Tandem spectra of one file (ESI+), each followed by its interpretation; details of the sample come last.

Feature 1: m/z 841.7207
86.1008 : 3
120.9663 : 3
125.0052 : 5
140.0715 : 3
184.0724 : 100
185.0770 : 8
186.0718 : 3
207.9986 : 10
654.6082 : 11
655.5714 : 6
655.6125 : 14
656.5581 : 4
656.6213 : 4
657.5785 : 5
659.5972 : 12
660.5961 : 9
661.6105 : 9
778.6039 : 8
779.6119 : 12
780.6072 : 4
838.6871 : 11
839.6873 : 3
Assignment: A weak lead: SM 44:2;O2, C49H97N2O6P, [M+H]+. This scan alone may not settle the call. Confidence 0.69. Retention time: 9.7 min.
Peak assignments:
- 655.6125 = C41H84O3P+
- 207.9986 = C5H7NO6P+
- 184.0724 = C5H15NO4P+

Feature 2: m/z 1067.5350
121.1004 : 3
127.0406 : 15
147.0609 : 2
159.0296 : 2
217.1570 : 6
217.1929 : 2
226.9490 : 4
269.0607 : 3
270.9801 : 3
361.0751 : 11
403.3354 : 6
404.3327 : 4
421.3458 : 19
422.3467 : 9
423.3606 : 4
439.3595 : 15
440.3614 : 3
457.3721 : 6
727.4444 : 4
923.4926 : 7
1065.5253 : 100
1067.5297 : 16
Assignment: Ion formula probably C52H82NaO21+. The selected precursor is its M+2 isotope peak. Confidence 0.61. Retention time: 5.8 min.

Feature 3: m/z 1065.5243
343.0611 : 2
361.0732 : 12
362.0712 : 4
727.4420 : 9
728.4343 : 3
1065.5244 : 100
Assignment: Likely formula C52H82O21 ([M+Na]+, ion C52H82NaO21+). Confidence 0.76. Retention time: 6.0 min.

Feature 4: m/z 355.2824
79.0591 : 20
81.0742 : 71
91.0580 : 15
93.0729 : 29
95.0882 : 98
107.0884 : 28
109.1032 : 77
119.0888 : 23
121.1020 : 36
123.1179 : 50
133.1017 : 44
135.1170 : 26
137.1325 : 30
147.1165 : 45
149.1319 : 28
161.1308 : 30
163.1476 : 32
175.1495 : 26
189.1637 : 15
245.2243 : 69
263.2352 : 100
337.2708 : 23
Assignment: Likely formula C21H38O4 ([M+H]+, ion C21H39O4+). Confidence 0.95. Retention time: 8.3 min.
Peak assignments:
- 337.2708 = C21H37O3+ (H2O lost)
- 263.2352 = C18H31O+ (C3H8O3 lost)
- 245.2243 = C18H29+
- 189.1637 = C14H21+
- 175.1495 = C13H19+
- 163.1476 = C12H19+
- 161.1308 = C12H17+
- 149.1319 = C11H17+
- 147.1165 = C11H15+
- 137.1325 = C10H17+
- 135.1170 = C10H15+
- 133.1017 = C10H13+
- 123.1179 = C9H15+
- 121.1020 = C9H13+
- 109.1032 = C8H13+

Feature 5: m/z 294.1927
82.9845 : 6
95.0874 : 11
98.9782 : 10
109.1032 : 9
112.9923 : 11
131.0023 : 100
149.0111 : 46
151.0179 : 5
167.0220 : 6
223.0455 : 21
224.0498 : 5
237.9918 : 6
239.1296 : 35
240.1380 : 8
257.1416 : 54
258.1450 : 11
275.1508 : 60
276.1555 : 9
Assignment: Fragments with one fitting formula: 109.1032 C8H13+, 95.0874 C7H11+. Retention time: 7.1 min.

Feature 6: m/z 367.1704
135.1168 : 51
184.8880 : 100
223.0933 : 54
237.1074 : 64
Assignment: Ion formula probably C20H25F2O4+. Confidence 0.52. Retention time: 10.2 min.
Peak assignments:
- 223.0933 = C13H13F2O+

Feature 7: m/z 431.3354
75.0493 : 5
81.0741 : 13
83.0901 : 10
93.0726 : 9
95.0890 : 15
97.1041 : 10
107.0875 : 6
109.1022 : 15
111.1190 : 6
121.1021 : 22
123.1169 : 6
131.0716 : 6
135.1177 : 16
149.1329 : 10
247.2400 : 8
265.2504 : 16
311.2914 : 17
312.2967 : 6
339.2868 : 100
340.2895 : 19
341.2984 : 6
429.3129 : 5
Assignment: Tentatively [2-(2,3-dihydroxypropoxy)-3-hydroxypropyl] octadec-9-enoate, CCCCCCCCC=CCCCCCCCC(=O)OCC(CO)OCC(O)CO or a related isomer (C24H46O6, [M+H]+). Class: Glycerolipids. Confidence 0.52. Retention time: 8.4 min.
Candidates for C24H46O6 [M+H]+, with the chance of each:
- Diglyceryl monooleate, CCCCCCCCC=CCCCCCCCC(=O)OCC(O)COCC(O)CO, p=0.18
- [2-(2,3-dihydroxypropoxy)-3-hydroxypropyl] octadec-9-enoate, CCCCCCCCC=CCCCCCCCC(=O)OCC(CO)OCC(O)CO, p=0.15
- CCCCCCCCC=CCCCCCCCC(=O)OC(CO)COCC(O)CO, p=0.10
- something else, p=0.57
Peak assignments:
- 339.2868 = C21H39O3+ (C3H8O3 lost)
- 311.2914 = C20H39O2+
- 265.2504 = C18H33O+
- 149.1329 = C11H17+
- 135.1177 = C10H15+
- 131.0716 = C6H11O3+
- 123.1169 = C9H15+
- 121.1021 = C9H13+
- 109.1022 = C8H13+
- 107.0875 = C8H11+

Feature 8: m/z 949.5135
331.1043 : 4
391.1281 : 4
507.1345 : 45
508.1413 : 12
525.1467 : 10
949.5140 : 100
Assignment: [M+Na]+ of C48H78O17; probably CC1OC(OC2C(OC3C(OC4CCC5(C)C(CCC6(C)C5CC=C5C7CC(C)(C)CC(O)C7(C)CCC56C)C4(C)C)OC(C(=O)O)C(O)C3O)OC(CO)C(O)C2O)C(O)C(O)C1O or a near isomer. Class: Organooxygen compounds. Confidence 0.77. Retention time: 6.1 min.
Candidates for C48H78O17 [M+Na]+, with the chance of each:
- CC1OC(OC2C(OC3C(OC4CCC5(C)C(CCC6(C)C5CC=C5C7CC(C)(C)CC(O)C7(C)CCC56C)C4(C)C)OC(C(=O)O)C(O)C3O)OC(CO)C(O)C2O)C(O)C(O)C1O, p=0.77
- CC1OC(OC2C(OC3C(OC4CCC5(C)C(CCC6(C)C5C=CC5C7CC(C)(C)CC(O)C7(C)CCC56C)C4(C)C)OC(C(=O)O)C(O)C3O)OC(CO)C(O)C2O)C(O)C(O)C1O, p=0.04
- something else, p=0.19
Peak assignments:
- 949.5140 = C48H78NaO17+ precursor
- 331.1043 = C14H19O9+

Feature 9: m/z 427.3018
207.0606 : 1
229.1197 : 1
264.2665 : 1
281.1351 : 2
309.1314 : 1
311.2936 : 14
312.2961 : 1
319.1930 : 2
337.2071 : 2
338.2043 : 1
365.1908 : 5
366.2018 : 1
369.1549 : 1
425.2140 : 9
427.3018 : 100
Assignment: Composition C22H44NaO6+; not identified further. Another ion of the same compound would help confirm this. Retention time: 8.2 min.

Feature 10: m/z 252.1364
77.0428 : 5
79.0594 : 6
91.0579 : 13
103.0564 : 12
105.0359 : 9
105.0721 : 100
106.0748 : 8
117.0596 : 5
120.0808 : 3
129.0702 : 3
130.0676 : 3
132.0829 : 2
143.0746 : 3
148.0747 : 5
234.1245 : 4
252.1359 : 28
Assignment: Composition C17H18NO+; not identified further. Much of the strong signal is not assigned to this ion. Retention time: 6.0 min.

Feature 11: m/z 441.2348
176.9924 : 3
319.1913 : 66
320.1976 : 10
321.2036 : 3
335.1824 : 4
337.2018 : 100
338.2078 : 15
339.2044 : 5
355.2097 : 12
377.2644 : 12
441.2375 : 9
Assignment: Formula candidates: C21H39NaO6P+ (score 0.28, explains 100%). Retention time: 8.3 min.

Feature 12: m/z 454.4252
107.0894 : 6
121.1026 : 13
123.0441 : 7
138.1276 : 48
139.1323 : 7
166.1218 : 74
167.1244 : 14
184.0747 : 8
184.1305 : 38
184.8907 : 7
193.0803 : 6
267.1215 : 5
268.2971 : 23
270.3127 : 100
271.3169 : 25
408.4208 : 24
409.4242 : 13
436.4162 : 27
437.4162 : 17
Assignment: Tentatively 10-(octadecylamino)-10-oxodecanoic acid, CCCCCCCCCCCCCCCCCCNC(=O)CCCCCCCCC(=O)O or a related isomer (C28H55NO3, [M+H]+). Class: Fatty Acyls. Confidence 0.68. Retention time: 9.9 min.
Candidates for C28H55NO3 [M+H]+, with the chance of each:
- 10-(octadecylamino)-10-oxodecanoic acid, CCCCCCCCCCCCCCCCCCNC(=O)CCCCCCCCC(=O)O, p=0.68
- something else, p=0.32
Peak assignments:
- 436.4162 = C28H54NO2+ (H2O lost)
- 408.4208 = C27H54NO+ (CH2O2 lost)
- 270.3127 = C18H40N+
- 268.2971 = C18H38N+
- 166.1218 = C10H16NO+
- 138.1276 = C9H16N+
- 123.0441 = C7H7O2+
- 121.1026 = C9H13+

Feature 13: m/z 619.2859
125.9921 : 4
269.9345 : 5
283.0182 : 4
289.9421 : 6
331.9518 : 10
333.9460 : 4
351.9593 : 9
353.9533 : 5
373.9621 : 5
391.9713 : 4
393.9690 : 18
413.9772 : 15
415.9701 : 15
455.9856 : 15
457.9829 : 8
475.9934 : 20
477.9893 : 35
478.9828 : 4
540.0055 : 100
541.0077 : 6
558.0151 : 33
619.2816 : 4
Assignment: Ion formula probably C27H49NaO12P+. This scan alone may not settle the call. Much of the strong signal is not assigned to this ion. Retention time: 6.8 min.

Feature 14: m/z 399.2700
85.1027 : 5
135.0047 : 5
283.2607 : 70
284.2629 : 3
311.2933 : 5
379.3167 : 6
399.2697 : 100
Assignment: Fragments with one fitting formula: 85.1027 C6H13+. Formula candidates: C22H39O6+ (score 0.19, explains 67%); C20H40NaO6+ (score 0.13, explains 79%). Retention time: 7.5 min.

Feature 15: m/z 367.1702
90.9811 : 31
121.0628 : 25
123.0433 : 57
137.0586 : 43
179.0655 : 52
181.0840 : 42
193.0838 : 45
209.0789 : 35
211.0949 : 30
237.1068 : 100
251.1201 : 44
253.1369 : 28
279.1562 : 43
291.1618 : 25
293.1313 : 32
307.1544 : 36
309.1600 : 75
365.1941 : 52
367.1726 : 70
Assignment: Ion formula probably C17H28NaO7+. Retention time: 13.0 min.

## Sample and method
Source given for the study: food metagenome
Mass spectrometer: maXis
Run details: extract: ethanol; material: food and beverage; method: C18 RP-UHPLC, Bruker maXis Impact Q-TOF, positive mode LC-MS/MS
Study: Global Foodomics dataset 3500
Tags: food
